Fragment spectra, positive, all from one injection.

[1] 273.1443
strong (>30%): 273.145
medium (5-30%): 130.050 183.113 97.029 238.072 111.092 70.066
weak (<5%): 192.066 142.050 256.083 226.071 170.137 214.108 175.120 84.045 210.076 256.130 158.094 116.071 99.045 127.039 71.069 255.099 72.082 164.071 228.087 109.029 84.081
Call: Best ion formula, uncertain: C12H21N2O5+. This ion alone may not settle the call. Confidence 0.81. Eluted at 259 s.
Peak assignments: 70.066 C4H8N+ | 72.082 C4H10N+ | 84.045 C4H6NO+ (C8H15NO4 lost) | 84.081 C5H10N+ (C7H11NO5 lost) | 97.029 C5H5O2+ (C7H16N2O3 lost) | 99.045 C5H7O2+ (C7H14N2O3 lost) | 109.029 C6H5O2+ (C6H16N2O3 lost) | 111.092 C6H11N2+ (C6H10O5 lost) | 116.071 C5H10NO2+ (C7H11NO3 lost) | 127.039 C6H7O3+ (C6H14N2O2 lost) | 130.050 C5H8NO3+ (C7H13NO2 lost) | 142.050 C6H8NO3+ (C6H13NO2 lost) | 164.071 C9H10NO2+ (C3H11NO3 lost) | 183.113 C9H15N2O2+ (C3H6O3 lost) | 192.066 C10H10NO3+ (C2H11NO2 lost) | 210.076 C10H12NO4+ (C2H9NO lost) | 214.108 C10H16NO4+ (C2H5NO lost) | 228.087 C10H14NO5+ (C2H7N lost) | 273.145 C12H21N2O5+ precursor

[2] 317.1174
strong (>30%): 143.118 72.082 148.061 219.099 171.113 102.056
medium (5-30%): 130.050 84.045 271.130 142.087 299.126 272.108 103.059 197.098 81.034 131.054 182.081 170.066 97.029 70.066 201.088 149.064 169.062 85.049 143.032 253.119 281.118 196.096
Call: By mass alone: 171.113 C8H15N2O2+, 169.062 C7H9N2O3+, 148.061 C5H10NO4+, 143.118 C7H15N2O+, 142.087 C7H12NO2+, 130.050 C5H8NO3+, 102.056 C4H8NO2+, 97.029 C5H5O2+, 84.045 C4H6NO+, 81.034 C5H5O+, 72.082 C4H10N+, 70.066 C4H8N+. Often a marker: 84.045 (glutamate or glutamine fragment); isomers are possible. Eluted at 259 s.

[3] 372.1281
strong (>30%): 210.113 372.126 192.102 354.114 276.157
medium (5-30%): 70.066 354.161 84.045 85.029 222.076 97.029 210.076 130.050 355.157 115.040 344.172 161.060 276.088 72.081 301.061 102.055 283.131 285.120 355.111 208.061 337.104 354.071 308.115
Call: Likely formula C16H21NO9 ([M+H]+, ion C16H22NO9+). Confidence 0.83. Eluted at 259 s.
Peak assignments: 70.066 C4H8N+ | 72.081 C4H10N+ | 84.045 C4H6NO+ | 85.029 C4H5O2+ | 97.029 C5H5O2+ | 102.055 C4H8NO2+ | 115.040 C5H7O3+ | 130.050 C5H8NO3+ | 161.060 C10H9O2+ | 192.102 C11H14NO2+ (C5H8O7 lost) | 208.061 C10H10NO4+ (C6H12O5 lost) | 210.076 C10H12NO4+ (C6H10O5 lost) | 210.113 C11H16NO3+ (C5H6O6 lost) | 222.076 C11H12NO4+ (C5H10O5 lost) | 276.088 C14H14NO5+ (C2H8O4 lost) | 308.115 C15H18NO6+ (CH2O2 + H2O lost)

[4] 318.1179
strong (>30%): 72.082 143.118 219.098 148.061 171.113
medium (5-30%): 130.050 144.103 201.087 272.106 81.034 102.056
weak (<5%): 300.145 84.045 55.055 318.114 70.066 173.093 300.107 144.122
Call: By mass alone: 171.113 C8H15N2O2+, 144.103 C7H14NO2+, 143.118 C7H15N2O+, 130.050 C5H8NO3+, 102.056 C4H8NO2+, 81.034 C5H5O+, 72.082 C4H10N+. Eluted at 259 s.

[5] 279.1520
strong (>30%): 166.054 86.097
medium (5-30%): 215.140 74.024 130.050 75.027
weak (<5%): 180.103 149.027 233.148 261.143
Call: By mass alone: 86.097 C5H12N+, 74.024 C2H4NO2+. Often a marker: 86.097 (leucine or isoleucine immonium); isomers are possible. Eluted at 259 s.

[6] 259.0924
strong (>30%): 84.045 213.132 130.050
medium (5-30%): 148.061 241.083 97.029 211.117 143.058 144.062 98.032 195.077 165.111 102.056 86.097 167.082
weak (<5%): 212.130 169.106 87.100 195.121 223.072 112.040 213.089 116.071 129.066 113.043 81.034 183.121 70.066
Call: Likely formula C10H14N2O6 ([M+H]+, ion C10H15N2O6+). Class: Carboxylic acids and derivatives. Confidence 0.82. Eluted at 260 s.
Ranked candidates: O=C(O)CCC1N=C(O)C(CCC(=O)O)N=C1O as [M+H]+: 20% | PyroGlu-Glu, O=C(O)CCC(NC(=O)C1CCC(=O)N1)C(=O)O as [M+H]+: 8% | .gamma.-Glutamyl-L-glutamic Acid, NC(CCC(=O)NC(CCC(=O)O)C(=O)O)C(=O)O as [M+H-H2O]+: 6% | not listed: 66%
Peak assignments: 84.045 C4H6NO+ (C6H9NO5 lost) | 86.097 C5H12N+ (C5H3NO6 lost) | 97.029 C5H5O2+ (C5H10N2O4 lost) | 102.056 C4H8NO2+ (C6H7NO4 lost) | 130.050 C5H8NO3+ (C5H7NO3 lost) | 148.061 C5H10NO4+ (C5H5NO2 lost) | 167.082 C8H11N2O2+ (C2H4O4 lost) | 195.077 C9H11N2O3+ (CH2O2 + H2O lost) | 223.072 C10H11N2O4+ (2 H2O lost) | 241.083 C10H13N2O5+ (H2O lost)

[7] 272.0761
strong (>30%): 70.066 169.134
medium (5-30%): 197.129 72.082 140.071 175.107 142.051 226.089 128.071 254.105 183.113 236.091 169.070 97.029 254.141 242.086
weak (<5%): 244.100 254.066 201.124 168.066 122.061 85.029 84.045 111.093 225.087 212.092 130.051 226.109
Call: Best ion formula, uncertain: C11H14NO7+. This scan alone may not settle the call. Confidence 0.85. Eluted at 260 s.
Peak assignments: 70.066 C4H8N+ | 72.082 C4H10N+ (C7H4O7 lost) | 97.029 C5H5O2+ (C6H9NO5 lost) | 128.071 C6H10NO2+ (C5H4O5 lost) | 140.071 C7H10NO2+ (C4H4O5 lost) | 142.051 C6H8NO3+ (C5H6O4 lost) | 254.066 C11H12NO6+ (H2O lost)

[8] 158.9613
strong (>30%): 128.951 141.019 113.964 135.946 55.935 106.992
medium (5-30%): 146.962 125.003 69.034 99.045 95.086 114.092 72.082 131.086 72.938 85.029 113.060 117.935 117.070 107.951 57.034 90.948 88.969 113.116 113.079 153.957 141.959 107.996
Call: Reads as inorganic or metal-containing ion. This scan alone may not settle the call. Confidence 0.78. Eluted at 260 s.

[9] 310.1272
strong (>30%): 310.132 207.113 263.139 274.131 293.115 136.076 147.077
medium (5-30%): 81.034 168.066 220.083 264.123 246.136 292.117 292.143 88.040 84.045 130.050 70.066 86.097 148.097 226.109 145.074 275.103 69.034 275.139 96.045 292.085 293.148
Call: Mass differences fit H2O to 292.117, CH2O2 to 264.123. By mass alone: 168.066 C8H10NO3+, 148.097 C6H14NO3+, 147.077 C5H11N2O3+, 136.076 C8H10NO+, 130.050 C5H8NO3+, 96.045 C5H6NO+, 88.040 C3H6NO2+, 86.097 C5H12N+, 84.045 C4H6NO+, 81.034 C5H5O+, 70.066 C4H8N+. Often a marker: 136.076 (tyrosine immonium), 86.097 (leucine or isoleucine immonium), 84.045 (glutamate or glutamine fragment); isomers are possible. Formula candidates: C14H17N5NaO2+ (score 0.11, explains 70%). Eluted at 260 s.

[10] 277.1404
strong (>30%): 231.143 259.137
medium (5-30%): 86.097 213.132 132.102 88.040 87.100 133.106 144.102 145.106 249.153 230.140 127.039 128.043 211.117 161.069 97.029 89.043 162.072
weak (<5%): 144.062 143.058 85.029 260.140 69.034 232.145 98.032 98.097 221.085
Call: By mass alone: 144.102 C7H14NO2+, 132.102 C6H14NO2+, 127.039 C6H7O3+, 97.029 C5H5O2+, 88.040 C3H6NO2+, 86.097 C5H12N+. Often a marker: 86.097 (leucine or isoleucine immonium); isomers are possible. Eluted at 261 s.

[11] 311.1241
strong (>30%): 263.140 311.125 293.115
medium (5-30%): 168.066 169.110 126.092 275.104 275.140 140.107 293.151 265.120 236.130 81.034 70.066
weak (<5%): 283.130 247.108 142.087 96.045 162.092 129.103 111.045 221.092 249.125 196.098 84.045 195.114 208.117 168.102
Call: Mass differences fit H2O to 293.115, 2 H2O to 275.104. Formula candidates: C14H19N2O6+ (score 0.87, explains 86%). If right, neutral C14H18N2O6, [M+H]+. Assuming C14H19N2O6+: assigned ions: 293.115 C14H17N2O5+, 283.130 C13H19N2O5+, 275.104 C14H15N2O4+, 265.120 C13H17N2O4+, 247.108 C13H15N2O3+, 236.130 C13H18NO3+, 168.066 C8H10NO3+, 140.107 C8H14NO+, 126.092 C7H12NO+, 81.034 C5H5O+, 70.066 C4H8N+. Eluted at 261 s.

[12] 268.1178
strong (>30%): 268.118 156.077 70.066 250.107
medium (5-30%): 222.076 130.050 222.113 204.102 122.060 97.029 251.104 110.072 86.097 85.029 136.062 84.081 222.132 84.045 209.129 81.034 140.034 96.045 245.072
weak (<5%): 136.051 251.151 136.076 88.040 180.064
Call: Best ion formula, uncertain: C13H18NO5+. The call may need more than this one scan. Confidence 0.69. Eluted at 261 s.
Peak assignments: 70.066 C4H8N+ (C9H10O5 lost) | 81.034 C5H5O+ (C8H13NO4 lost) | 84.045 C4H6NO+ (C9H12O4 lost) | 84.081 C5H10N+ (C8H8O5 lost) | 85.029 C4H5O2+ (C9H13NO3 lost) | 86.097 C5H12N+ (C8H6O5 lost) | 88.040 C3H6NO2+ (C10H12O3 lost) | 96.045 C5H6NO+ (C8H12O4 lost) | 97.029 C5H5O2+ (C8H13NO3 lost) | 122.060 C7H8NO+ (C6H10O4 lost) | 130.050 C5H8NO3+ (C8H10O2 lost) | 136.062 C4H10NO4+ (C9H8O lost) | 136.076 C8H10NO+ (C5H8O4 lost) | 140.034 C6H6NO3+ (C7H12O2 lost) | 204.102 C12H14NO2+ (CH2O2 + H2O lost) | 222.113 C12H16NO3+ (CH2O2 lost) | 268.118 C13H18NO5+ precursor

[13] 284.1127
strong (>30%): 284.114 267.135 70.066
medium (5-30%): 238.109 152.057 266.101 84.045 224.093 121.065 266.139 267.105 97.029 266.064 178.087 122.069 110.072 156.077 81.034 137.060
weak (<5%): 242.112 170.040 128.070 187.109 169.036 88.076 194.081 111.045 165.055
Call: Likely formula C13H17NO6 ([M+H]+, ion C13H18NO6+). Eluted at 261 s.

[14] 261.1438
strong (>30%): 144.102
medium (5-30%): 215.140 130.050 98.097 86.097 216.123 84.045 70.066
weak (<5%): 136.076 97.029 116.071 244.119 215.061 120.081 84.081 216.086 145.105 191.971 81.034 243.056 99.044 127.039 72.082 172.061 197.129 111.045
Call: Likely formula C11H20N2O5 ([M+H]+, ion C11H21N2O5+). Class: Carboxylic acids and derivatives. Confidence 0.85. Eluted at 262 s.
Peak assignments: 70.066 C4H8N+ (C7H13NO5 lost) | 84.045 C4H6NO+ (C7H15NO4 lost) | 86.097 C5H12N+ (C6H9NO5 lost) | 97.029 C5H5O2+ (C6H16N2O3 lost) | 98.097 C6H12N+ (C5H9NO5 lost) | 130.050 C5H8NO3+ (C6H13NO2 lost) | 136.076 C8H10NO+ (C3H11NO4 lost) | 144.102 C7H14NO2+ (C4H7NO3 lost) | 215.140 C10H19N2O3+ (CH2O2 lost)

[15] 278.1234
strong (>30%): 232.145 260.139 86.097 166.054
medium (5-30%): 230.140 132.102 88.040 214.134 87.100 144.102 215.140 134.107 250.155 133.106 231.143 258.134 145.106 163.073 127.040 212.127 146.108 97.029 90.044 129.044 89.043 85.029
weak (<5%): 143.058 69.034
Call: Best ion formula, uncertain: C11H20NO7+. Much of the strong signal is not assigned to this ion. Eluted at 262 s.

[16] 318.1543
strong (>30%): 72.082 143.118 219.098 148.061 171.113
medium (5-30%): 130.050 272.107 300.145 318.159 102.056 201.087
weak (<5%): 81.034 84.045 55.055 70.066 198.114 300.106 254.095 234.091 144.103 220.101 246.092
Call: By mass alone: 171.113 C8H15N2O2+, 143.118 C7H15N2O+, 130.050 C5H8NO3+, 102.056 C4H8NO2+, 72.082 C4H10N+. Eluted at 262 s.

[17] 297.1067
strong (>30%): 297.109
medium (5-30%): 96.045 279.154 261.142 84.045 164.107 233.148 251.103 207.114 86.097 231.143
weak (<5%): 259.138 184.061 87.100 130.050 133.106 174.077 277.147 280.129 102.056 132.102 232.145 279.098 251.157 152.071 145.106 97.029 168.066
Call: Mass differences fit CH2O2 to 251.103. By mass alone: 174.077 C7H12NO4+, 168.066 C8H10NO3+, 164.107 C10H14NO+, 152.071 C8H10NO2+, 132.102 C6H14NO2+, 130.050 C5H8NO3+, 102.056 C4H8NO2+, 97.029 C5H5O2+, 96.045 C5H6NO+, 86.097 C5H12N+, 84.045 C4H6NO+. Often a marker: 86.097 (leucine or isoleucine immonium), 84.045 (glutamate or glutamine fragment); isomers are possible. Eluted at 262 s.

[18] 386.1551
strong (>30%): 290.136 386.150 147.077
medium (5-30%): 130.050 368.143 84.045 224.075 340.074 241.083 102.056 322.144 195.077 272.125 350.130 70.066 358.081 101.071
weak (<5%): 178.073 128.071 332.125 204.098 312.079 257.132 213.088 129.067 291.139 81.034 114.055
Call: Formula candidates: C16H24N3O8+ (score 0.55, explains 66%). Assuming C16H24N3O8+: fragment formulas: 332.125 C16H18N3O5+, 290.136 C11H20N3O6+, 272.125 C11H18N3O5+, 241.083 C10H13N2O5+, 213.088 C9H13N2O4+, 204.098 C7H14N3O4+, 195.077 C9H11N2O3+, 147.077 C5H11N2O3+, 130.050 C5H8NO3+, 129.067 C5H9N2O2+, 128.071 C6H10NO2+, 102.056 C4H8NO2+, 101.071 C4H9N2O+, 84.045 C4H6NO+, 70.066 C4H8N+. Eluted at 262 s.

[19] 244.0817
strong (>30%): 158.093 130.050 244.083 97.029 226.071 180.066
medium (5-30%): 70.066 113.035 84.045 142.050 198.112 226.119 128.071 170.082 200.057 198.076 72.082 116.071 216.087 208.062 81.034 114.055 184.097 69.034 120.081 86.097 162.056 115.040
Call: Likely formula C10H13NO6 ([M+H]+, ion C10H14NO6+). Class: Carboxylic acids and derivatives. Confidence 0.97. Eluted at 263 s.
Peak assignments: 69.034 C4H5O+ (C6H9NO5 lost) | 70.066 C4H8N+ (C6H6O6 lost) | 72.082 C4H10N+ (C6H4O6 lost) | 81.034 C5H5O+ (C5H9NO5 lost) | 84.045 C4H6NO+ (C6H8O5 lost) | 97.029 C5H5O2+ (C5H9NO4 lost) | 114.055 C5H8NO2+ (C5H6O4 lost) | 116.071 C5H10NO2+ (C5H4O4 lost) | 120.081 C8H10N+ (C2H4O6 lost) | 128.071 C6H10NO2+ (C4H4O4 lost) | 130.050 C5H8NO3+ (C5H6O3 lost) | 142.050 C6H8NO3+ (C4H6O3 lost) | 162.056 C9H8NO2+ (CH6O4 lost) | 170.082 C8H12NO3+ (C2H2O3 lost) | 180.066 C9H10NO3+ (CH2O2 + H2O lost) | 200.057 C8H10NO5+ (C2H4O lost) | 208.062 C10H10NO4+ (2 H2O lost) | 216.087 C9H14NO5+ (CO lost) | 226.071 C10H12NO5+ (H2O lost) | 244.083 C10H14NO6+ precursor

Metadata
Source given for the study: cereal vinegar sediment (food)
MS platform: Q Exactive HF-X
Method: positive mode, HSS T3, Q Exactive HF-X
Extract: 80% methanol
Material: cereal vinegar sediment
Study: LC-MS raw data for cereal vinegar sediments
Tags: cereal vinegar sediment, LC-MS
